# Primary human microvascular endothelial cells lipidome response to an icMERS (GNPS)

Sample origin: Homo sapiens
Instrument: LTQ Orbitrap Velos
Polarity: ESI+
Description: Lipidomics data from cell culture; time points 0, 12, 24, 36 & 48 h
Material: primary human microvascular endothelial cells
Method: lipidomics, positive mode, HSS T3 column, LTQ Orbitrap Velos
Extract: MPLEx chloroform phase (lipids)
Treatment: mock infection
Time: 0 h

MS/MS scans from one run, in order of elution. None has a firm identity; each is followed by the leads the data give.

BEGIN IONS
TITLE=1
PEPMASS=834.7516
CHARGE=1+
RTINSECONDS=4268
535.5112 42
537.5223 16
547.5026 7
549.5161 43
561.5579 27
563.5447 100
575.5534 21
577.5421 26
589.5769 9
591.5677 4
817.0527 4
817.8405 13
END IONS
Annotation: The ion is C52H100NO6+. A better scan would help confirm this.

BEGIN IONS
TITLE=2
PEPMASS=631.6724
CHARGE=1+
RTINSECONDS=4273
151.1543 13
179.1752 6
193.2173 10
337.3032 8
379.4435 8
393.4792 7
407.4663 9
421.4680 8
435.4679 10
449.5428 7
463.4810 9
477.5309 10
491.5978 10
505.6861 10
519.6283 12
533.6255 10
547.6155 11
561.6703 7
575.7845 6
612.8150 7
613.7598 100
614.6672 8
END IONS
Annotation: Tentative composition C44H87O+. This ion alone may not settle the call. Much of the strong signal is not assigned to this ion.

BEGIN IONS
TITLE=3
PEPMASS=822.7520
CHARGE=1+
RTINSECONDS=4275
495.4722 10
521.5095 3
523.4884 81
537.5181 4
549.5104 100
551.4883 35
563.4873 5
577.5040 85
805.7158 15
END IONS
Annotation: Tentative composition C51H100NO6+.
Peak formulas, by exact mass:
577.5040 = C36H67NO4+•
